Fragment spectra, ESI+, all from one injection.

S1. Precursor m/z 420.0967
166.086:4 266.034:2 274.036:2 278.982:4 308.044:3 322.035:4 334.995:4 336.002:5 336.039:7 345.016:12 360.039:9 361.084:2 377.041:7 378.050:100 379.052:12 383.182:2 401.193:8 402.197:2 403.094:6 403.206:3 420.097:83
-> Probably not a sample metabolite as such: iron adduct ion, FeC18H24N2O6+. (p = 0.83). It comes off at 3.3 min.

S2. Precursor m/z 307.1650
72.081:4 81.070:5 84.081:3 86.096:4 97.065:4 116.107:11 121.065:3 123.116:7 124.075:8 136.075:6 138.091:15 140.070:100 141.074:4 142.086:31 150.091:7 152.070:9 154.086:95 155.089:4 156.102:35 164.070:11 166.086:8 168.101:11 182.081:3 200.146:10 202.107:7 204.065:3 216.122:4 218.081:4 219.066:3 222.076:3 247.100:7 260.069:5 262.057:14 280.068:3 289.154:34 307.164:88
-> Best ion formula, uncertain: C16H23N2O4+. This scan alone may not settle the call. (p = 0.82). It comes off at 3.3 min.
Peak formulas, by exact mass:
  307.164 = precursor
  289.154 = C16H21N2O3+ (loss of H2O)
  218.081 = C12H12NO3+ (loss of C4H11NO)
  202.107 = C9H16NO4+
  168.101 = C9H14NO2+
  166.086 = C9H12NO2+
  164.070 = C9H10NO2+
  156.102 = C8H14NO2+
  154.086 = C8H12NO2+
  152.070 = C8H10NO2+
  150.091 = C9H12NO+
  142.086 = C7H12NO2+
  140.070 = C7H10NO2+
  138.091 = C8H12NO+
  136.075 = C8H10NO+
  124.075 = C7H10NO+
  123.116 = C9H15+
  116.107 = C6H14NO+
  81.070 = C6H9+

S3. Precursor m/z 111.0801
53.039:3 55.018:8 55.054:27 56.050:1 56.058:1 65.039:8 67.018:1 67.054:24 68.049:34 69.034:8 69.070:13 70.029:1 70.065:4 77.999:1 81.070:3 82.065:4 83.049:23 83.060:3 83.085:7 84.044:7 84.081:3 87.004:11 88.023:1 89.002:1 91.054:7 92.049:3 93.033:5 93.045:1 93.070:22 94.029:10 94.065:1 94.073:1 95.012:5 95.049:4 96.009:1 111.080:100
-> Precursor loses H2O to 93.070, C2H4 to 83.049, C2H2O to 69.070, C4H8 to 55.018. By mass alone: 95.049 C6H7O+, 93.070 C7H9+, 83.085 C6H11+, 83.060 C4H7N2+, 83.049 C5H7O+, 82.065 C5H8N+, 81.070 C6H9+, 70.065 C4H8N+, 69.070 C5H9+, 69.034 C4H5O+, 68.049 C4H6N+, 67.054 C5H7+, 65.039 C5H5+, 55.054 C4H7+, 55.018 C3H3O+, 53.039 C4H5+. It comes off at 3.3 min.

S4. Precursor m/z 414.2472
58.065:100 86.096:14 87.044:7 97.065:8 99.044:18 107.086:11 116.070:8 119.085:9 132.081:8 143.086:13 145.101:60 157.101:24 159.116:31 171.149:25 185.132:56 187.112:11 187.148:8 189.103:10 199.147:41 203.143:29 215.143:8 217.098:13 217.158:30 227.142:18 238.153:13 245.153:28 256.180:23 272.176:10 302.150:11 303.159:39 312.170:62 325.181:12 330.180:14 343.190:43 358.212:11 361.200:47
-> Best ion formula, uncertain: C21H36NO7+. (p = 0.79). It comes off at 3.3 min.
Peak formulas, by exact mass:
  361.200 = C21H29O5+ (loss of 2 H2O + NH3)
  343.190 = C21H27O4+ (loss of H9NO3)
  303.159 = C18H23O4+
  302.150 = C18H22O4+•
  227.142 = C16H19O+
  217.158 = C15H21O+
  215.143 = C15H19O+
  203.143 = C14H19O+
  199.147 = C15H19+
  187.148 = C14H19+
  187.112 = C13H15O+
  185.132 = C14H17+
  159.116 = C12H15+
  157.101 = C12H13+
  145.101 = C11H13+
  143.086 = C11H11+
  119.085 = C9H11+
  107.086 = C8H11+
  99.044 = C5H7O2+
  97.065 = C6H9O+
  87.044 = C4H7O2+

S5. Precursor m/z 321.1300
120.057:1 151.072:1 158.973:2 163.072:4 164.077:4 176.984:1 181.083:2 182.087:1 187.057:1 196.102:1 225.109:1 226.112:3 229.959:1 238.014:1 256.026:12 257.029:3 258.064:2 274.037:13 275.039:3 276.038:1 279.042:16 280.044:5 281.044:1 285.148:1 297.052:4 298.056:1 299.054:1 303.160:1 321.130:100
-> The ion is C15H22NaO6+. This ion alone may not settle the call. It comes off at 3.3 min.

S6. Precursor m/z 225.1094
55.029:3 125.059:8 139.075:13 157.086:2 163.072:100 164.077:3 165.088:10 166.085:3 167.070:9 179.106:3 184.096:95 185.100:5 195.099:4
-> Precursor loses C2H4O2 to 165.088. It comes off at 3.3 min.

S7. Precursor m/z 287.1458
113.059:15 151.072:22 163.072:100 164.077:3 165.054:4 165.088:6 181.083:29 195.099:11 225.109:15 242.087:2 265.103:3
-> Ranked ion formulas (unconfirmed): C12H24NaO6+, score 0.15. It comes off at 3.3 min.

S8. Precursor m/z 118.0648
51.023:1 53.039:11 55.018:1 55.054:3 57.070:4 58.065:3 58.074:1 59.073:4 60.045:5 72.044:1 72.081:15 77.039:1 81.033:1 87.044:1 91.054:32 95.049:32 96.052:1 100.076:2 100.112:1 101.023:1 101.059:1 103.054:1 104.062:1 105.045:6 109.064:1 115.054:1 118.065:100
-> The ion is C8H8N+. It comes off at 3.3 min.

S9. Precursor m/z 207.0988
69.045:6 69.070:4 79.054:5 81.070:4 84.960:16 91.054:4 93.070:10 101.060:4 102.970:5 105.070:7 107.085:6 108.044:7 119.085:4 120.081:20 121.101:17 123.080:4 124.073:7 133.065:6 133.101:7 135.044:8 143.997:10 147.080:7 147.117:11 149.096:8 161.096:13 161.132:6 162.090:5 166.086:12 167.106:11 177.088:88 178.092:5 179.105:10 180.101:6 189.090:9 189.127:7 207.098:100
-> Precursor loses CO to 179.105, CH2O to 177.088. By mass alone: 167.106 C10H15O2+, 121.101 C9H13+, 107.085 C8H11+, 93.070 C7H9+, 79.054 C6H7+, 69.045 C3H5N2+. It comes off at 3.3 min.

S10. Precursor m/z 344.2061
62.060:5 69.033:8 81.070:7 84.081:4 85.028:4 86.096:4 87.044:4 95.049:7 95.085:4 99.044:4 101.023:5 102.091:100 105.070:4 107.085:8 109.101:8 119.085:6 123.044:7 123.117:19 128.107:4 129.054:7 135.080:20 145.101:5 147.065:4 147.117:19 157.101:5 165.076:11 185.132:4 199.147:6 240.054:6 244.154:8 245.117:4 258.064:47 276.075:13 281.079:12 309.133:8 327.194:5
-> Best ion formula, uncertain: C17H30NO6+. (p = 0.73). It comes off at 3.3 min.
Peak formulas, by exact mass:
  244.154 = C12H22NO4+
  199.147 = C15H19+
  185.132 = C14H17+
  165.076 = C6H13O5+
  157.101 = C12H13+
  147.117 = C11H15+
  147.065 = C6H11O4+
  145.101 = C11H13+
  135.080 = C9H11O+
  129.054 = C6H9O3+
  123.117 = C9H15+
  123.044 = C7H7O2+
  119.085 = C9H11+
  109.101 = C8H13+
  107.085 = C8H11+
  105.070 = C8H9+
  101.023 = C4H5O3+
  95.049 = C6H7O+
  85.028 = C4H5O2+
  81.070 = C6H9+
  69.033 = C4H5O+

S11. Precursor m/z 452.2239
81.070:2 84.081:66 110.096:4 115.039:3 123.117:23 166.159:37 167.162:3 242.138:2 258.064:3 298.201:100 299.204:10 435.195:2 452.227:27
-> [M+Na]+ of C21H35NO8; best candidate, uncertain: COC(=O)CCC(=O)OCCN1C(C)(C)CC(OC(=O)CCC(=O)OC)CC1(C)C. (p = 0.52). It comes off at 3.4 min.
Candidates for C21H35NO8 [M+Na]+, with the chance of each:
  COC(=O)CCC(=O)OCCN1C(C)(C)CC(OC(=O)CCC(=O)OC)CC1(C)C, p=52%
  not listed, p=48%
Peak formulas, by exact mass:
  452.227 = precursor
  298.201 = C16H28NO4+
  166.159 = C11H20N+
  123.117 = C9H15+
  110.096 = C7H12N+
  84.081 = C5H10N+

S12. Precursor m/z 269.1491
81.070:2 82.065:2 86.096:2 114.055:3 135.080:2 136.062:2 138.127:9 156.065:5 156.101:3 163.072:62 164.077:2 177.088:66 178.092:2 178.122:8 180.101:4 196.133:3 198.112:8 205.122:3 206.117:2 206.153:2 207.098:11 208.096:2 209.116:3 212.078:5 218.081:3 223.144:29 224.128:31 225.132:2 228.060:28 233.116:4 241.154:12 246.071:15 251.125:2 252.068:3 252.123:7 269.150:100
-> Best ion formula, uncertain: C13H21N2O4+. This scan alone may not settle the call. It comes off at 3.4 min.

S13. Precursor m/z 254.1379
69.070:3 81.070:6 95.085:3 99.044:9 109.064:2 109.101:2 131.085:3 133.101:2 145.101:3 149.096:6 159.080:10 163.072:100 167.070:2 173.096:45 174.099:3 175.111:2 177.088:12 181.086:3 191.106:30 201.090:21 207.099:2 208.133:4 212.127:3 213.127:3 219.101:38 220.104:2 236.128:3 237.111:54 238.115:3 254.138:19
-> Ion C13H20NO4+, likely [M+NH4]+ of C13H16O4; structure open. (p = 0.96). It comes off at 3.4 min.
Peak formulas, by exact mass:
  254.138 = precursor
  237.111 = C13H17O4+ (loss of NH3)
  219.101 = C13H15O3+ (loss of H2O + NH3)
  201.090 = C13H13O2+ (loss of 2 H2O + NH3)
  191.106 = C12H15O2+ (loss of CH5NO2)
  173.096 = C12H13O+ (loss of CH7NO3)
  159.080 = C11H11O+ (loss of C2H9NO3)
  149.096 = C10H13O+
  99.044 = C5H7O2+
  81.070 = C6H9+

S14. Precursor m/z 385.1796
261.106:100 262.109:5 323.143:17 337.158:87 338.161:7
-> Best ion formula, uncertain: C13H26N6NaO6+. (p = 0.67). It comes off at 3.4 min.
Candidates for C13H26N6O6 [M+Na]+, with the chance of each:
  COCN(COC)c1nc(N(CO)CO)nc(N(COC)COC)n1, p=32%
  COCN(CO)c1nc(N(CO)COC)nc(N(COC)COC)n1, p=12%
  not listed, p=56%
Peak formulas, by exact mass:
  337.158 = C12H22N6NaO4+ (loss of CH4O2)
  323.143 = C11H20N6NaO4+ (loss of C2H6O2)
  261.106 = C8H15N5O5+•

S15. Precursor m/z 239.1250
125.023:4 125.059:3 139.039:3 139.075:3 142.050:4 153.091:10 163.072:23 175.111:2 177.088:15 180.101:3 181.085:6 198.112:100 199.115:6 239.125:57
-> Best ion formula, uncertain: C11H20NaO4+. This spectrum alone may not be enough to confirm it. It comes off at 3.4 min.

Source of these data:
Source: Alternaria
Acquired on: Q Exactive
Time: 3 weeks
Extract: ethyl acetate
Material: fungal culture extract
Method: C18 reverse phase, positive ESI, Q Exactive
Dataset: Chemical and Genetic Fungal Diversity
Keywords: LCMS, ALTERNARIA
Repository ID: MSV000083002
